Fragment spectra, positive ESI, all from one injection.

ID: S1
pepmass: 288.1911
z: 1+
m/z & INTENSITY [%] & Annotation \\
58.066 & 9 & C3H8N+ \\
60.045 & 7 & C2H6NO+ \\
69.978 & 6 &  \\
70.066 & 7 & C4H8N+ \\
72.081 & 82 & C4H10N+ \\
86.097 & 100 & C5H12N+ \\
87.056 & 6 & C3H7N2O+ \\
88.005 & 6 &  \\
91.888 & 12 &  \\
99.044 & 6 & C5H7O2+ \\
127.039 & 75 & C6H7O3+ \\
143.118 & 16 & C7H15N2O+ \\
150.127 & 7 & C10H16N+ \\
164.823 & 6 &  \\
171.149 & 26 & C9H19N2O+ \\
173.128 & 53 & C8H17N2O2+ \\
175.108 & 13 & C7H15N2O3+ \\
185.165 & 42 & C10H21N2O+ \\
188.103 & 7 & C7H14N3O3+ \\
192.025 & 8 &  \\
199.144 & 19 & C10H19N2O2+ (C3H7NO2 lost) \\
201.123 & 11 & C9H17N2O3+ (C4H9NO lost) \\
244.003 & 15 &  \\
250.073 & 7 &  \\
$$$$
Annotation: Likely formula C13H25N3O4 ([M+H]+, ion C13H26N3O4+). Class: Polypeptides. This scan alone may not settle the call. RT = 0.5 min.
Structure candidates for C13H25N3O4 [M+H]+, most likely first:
Ile-Val-Gly, CCC(C)C(N)C(=O)NC(C(=O)NCC(=O)O)C(C)C (0.35)
Val-Ile-Gly, CCC(C)C(NC(=O)C(N)C(C)C)C(=O)NCC(=O)O (0.03)
none of these (0.62)

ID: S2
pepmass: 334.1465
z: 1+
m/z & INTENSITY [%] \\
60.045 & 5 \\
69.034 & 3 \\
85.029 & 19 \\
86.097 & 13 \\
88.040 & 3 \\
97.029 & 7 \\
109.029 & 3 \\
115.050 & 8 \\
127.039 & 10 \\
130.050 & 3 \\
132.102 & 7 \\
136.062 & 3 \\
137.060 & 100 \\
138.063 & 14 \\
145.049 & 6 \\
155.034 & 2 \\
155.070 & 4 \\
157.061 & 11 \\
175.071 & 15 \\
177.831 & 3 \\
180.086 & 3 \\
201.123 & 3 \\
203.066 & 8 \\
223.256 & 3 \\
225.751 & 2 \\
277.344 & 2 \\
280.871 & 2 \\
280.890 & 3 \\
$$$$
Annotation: Small ions: 157.061 C6H9N2O3+, 132.102 C6H14NO2+, 127.039 C6H7O3+, 115.050 C4H7N2O2+, 97.029 C5H5O2+, 86.097 C5H12N+, 85.029 C4H5O2+. Candidate ion formulas, none certain: C18H24NO3S+, score 0.36. RT = 0.8 min

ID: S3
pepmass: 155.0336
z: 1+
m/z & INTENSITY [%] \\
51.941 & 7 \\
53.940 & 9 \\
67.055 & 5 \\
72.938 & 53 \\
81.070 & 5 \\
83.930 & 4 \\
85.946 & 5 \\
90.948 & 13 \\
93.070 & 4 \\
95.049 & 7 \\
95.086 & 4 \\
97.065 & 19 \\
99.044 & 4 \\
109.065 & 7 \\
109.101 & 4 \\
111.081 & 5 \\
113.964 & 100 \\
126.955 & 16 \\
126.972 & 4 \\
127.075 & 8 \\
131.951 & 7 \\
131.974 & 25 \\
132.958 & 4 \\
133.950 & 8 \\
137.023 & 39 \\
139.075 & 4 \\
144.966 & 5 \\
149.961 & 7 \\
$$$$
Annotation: Likely formula C7H6O4 ([M+H]+, ion C7H7O4+). Some main peaks are unassigned, so the spectrum may be mixed. RT = 0.9 min

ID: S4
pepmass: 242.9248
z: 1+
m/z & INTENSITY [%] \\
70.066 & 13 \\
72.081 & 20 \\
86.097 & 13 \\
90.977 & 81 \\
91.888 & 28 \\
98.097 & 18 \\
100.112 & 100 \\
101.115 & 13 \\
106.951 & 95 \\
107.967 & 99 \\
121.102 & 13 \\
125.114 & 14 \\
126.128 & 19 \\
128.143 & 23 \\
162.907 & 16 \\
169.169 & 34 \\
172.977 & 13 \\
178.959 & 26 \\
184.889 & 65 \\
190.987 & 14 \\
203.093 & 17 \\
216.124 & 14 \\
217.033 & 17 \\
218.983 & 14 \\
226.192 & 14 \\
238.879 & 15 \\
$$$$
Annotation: Likely inorganic or metal-containing ion. RT = 8.3 min

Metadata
Species: Homo sapiens
Mass spectrometer: Q Exactive
Study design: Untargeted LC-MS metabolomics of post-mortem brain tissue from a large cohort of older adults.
Material: brain tissue
Project: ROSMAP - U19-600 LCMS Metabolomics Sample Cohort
